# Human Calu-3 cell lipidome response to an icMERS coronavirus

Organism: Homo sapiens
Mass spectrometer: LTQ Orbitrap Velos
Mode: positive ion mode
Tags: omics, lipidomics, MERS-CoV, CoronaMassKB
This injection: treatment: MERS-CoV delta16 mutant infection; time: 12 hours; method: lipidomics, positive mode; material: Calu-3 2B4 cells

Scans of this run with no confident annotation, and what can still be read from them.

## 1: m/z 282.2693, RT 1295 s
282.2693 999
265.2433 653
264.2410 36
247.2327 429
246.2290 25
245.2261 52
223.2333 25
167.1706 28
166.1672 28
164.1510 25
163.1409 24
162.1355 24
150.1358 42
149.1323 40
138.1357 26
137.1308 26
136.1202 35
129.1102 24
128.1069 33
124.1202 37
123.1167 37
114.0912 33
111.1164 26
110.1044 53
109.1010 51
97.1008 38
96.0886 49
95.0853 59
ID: Mass differences fit NH3 to 265.2433, H2O + NH3 to 247.2327. No formula scored well. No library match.

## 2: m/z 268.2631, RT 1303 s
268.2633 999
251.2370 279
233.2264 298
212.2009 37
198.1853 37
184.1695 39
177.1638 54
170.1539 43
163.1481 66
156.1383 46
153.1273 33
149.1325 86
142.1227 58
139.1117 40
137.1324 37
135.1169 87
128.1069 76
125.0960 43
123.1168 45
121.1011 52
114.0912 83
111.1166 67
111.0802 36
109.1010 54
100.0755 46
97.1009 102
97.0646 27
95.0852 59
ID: Tentatively the lipid FA 17:1 amide (C17H33NO, [M+H]+). Confidence 0.58.
Annotated peaks: 268.2633 precursor; 251.2370 C17H31O+ (NH3 lost); 233.2264 C17H29+ (H2O + NH3 lost); 212.2009 C13H26NO+ (C4H8 lost); 198.1853 C12H24NO+ (C5H10 lost); 184.1695 C11H22NO+ (C6H12 lost); 170.1539 C10H20NO+ (C7H14 lost); 156.1383 C9H18NO+; 153.1273 C10H17O+; 142.1227 C8H16NO+; 139.1117 C9H15O+; 137.1324 C10H17+; 135.1169 C10H15+; 128.1069 C7H14NO+; 125.0960 C8H13O+; 123.1168 C9H15+; 121.1011 C9H13+; 114.0912 C6H12NO+; 111.1166 C8H15+; 111.0802 C7H11O+; 109.1010 C8H13+; 100.0755 C5H10NO+; 97.1009 C7H13+; 97.0646 C6H9O+; 95.0852 C7H11+

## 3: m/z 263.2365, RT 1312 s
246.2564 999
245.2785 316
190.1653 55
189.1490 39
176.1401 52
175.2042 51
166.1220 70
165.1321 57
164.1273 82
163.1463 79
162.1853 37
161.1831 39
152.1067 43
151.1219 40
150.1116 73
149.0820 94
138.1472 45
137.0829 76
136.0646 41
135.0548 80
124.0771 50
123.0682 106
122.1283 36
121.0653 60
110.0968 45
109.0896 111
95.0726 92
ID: Fragments with one fitting formula: 121.0653 C8H9O+. No formula scored well. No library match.

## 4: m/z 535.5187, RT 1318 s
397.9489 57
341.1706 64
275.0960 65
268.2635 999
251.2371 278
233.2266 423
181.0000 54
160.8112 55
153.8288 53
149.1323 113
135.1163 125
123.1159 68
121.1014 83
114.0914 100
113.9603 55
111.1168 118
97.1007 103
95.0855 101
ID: Tentative composition C34H67N2O2+. Confidence 0.81.
Annotated peaks: 268.2635 C17H34NO+; 251.2371 C17H31O+; 233.2266 C17H29+; 149.1323 C11H17+; 135.1163 C10H15+; 123.1159 C9H15+; 121.1014 C9H13+; 114.0914 C6H12NO+; 111.1168 C8H15+; 97.1007 C7H13+; 95.0855 C7H11+

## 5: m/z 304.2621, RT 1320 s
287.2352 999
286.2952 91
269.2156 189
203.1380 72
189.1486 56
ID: Tentative composition C20H34NO+. A better scan would help confirm this.

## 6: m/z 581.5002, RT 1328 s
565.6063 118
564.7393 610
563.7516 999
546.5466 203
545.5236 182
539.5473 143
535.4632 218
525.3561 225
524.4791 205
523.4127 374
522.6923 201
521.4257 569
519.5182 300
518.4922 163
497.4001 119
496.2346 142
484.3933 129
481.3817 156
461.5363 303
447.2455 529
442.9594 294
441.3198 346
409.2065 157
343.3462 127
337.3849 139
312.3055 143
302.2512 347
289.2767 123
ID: Ion formula C36H66N2NaO2+; adduct and structure open. Another ion of the same compound would help confirm this. Much of the strong signal is not assigned to this ion.

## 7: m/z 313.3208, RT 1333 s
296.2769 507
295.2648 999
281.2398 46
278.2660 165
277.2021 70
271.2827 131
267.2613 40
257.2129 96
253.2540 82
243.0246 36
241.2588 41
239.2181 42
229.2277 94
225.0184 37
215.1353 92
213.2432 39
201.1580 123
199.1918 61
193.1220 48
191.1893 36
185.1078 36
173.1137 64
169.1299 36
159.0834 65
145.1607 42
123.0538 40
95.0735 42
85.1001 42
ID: Tentative composition C19H41N2O+. A better scan would help confirm this. Much of the strong signal is not assigned to this ion.

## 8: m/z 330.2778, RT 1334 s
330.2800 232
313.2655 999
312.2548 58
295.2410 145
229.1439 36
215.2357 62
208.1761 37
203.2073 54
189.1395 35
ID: Ion formula C22H36NO+; adduct and structure open. A better scan would help confirm this. Much of the strong signal is not assigned to this ion.
